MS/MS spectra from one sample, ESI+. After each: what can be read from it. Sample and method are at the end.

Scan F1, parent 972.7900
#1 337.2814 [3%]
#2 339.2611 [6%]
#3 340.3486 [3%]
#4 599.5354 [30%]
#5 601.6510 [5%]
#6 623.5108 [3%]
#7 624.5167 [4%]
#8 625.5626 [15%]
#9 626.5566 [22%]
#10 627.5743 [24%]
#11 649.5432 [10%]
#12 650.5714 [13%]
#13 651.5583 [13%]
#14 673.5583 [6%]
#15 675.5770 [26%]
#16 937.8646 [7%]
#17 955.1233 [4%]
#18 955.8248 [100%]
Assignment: Ion formula probably C63H104NO6+. What was isolated is the M+2 isotope of that ion. RT = 4133 s

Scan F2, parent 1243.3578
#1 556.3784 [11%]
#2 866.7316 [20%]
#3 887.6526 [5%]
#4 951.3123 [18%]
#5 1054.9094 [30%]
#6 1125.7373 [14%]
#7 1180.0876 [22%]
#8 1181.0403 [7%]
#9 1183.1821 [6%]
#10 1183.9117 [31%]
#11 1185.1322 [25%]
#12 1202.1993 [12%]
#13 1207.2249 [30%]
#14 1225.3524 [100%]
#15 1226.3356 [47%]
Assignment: Precursor loses NH3 to 1226.3356, H2O to 1225.3524. RT = 4149 s

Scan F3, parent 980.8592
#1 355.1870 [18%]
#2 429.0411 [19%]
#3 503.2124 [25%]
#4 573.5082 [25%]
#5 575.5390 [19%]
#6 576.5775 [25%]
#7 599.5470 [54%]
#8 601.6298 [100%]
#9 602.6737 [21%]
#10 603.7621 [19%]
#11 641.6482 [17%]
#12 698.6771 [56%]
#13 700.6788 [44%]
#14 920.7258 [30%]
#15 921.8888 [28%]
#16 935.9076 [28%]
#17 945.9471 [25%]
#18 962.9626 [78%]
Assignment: Ion formula probably C63H114NO6+. This scan alone may not settle the call. RT = 4174 s

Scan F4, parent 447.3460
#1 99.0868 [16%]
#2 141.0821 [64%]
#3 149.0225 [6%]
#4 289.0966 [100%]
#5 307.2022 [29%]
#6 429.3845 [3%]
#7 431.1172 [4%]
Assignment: Ion formula probably C28H47O4+. This scan alone may not settle the call. Some main peaks are unassigned, so the spectrum may be mixed. RT = 4184 s

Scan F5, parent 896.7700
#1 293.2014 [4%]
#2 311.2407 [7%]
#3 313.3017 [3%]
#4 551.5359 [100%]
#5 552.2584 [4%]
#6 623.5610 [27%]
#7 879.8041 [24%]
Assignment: Ion formula probably C57H102NO6+. RT = 4196 s

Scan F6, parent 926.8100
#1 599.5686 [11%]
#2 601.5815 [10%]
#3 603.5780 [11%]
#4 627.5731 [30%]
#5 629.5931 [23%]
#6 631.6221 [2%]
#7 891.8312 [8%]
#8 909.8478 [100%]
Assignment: Ion formula probably C59H106NO6+. What was isolated is the M+2 isotope of that ion. RT = 4230 s

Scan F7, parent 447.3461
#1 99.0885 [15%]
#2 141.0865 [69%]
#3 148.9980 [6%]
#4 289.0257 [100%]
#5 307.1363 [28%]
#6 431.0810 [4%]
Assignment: Ion formula probably C28H47O4+. Some main peaks are unassigned, so the spectrum may be mixed. RT = 4246 s

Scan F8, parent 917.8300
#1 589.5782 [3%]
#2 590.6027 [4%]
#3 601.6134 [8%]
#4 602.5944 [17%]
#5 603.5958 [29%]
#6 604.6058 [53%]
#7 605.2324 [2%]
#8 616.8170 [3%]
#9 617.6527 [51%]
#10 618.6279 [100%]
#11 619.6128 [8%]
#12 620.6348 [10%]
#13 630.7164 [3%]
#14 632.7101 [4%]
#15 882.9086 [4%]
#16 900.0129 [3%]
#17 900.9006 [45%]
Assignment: Ion formula probably C57H109N2O6+. Another ion of the same compound would help confirm this. RT = 4275 s

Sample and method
Source: Mus musculus
Mass spectrometer: LTQ Orbitrap Velos
Study design: Mouse lungs were collected after infection with wild-type H7N9 influenza virus, mutant H7N9 viruses or mock inoculum. Lipidomics was measured at 1, 2, 4 and 7 days post infection to follow the host lipid response over time.
Method: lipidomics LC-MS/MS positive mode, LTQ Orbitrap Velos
Time: 2 days
Material: lung
Dataset: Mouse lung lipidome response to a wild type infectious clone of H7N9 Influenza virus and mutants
Tags: omics, lipidomics, H7N9
Accession: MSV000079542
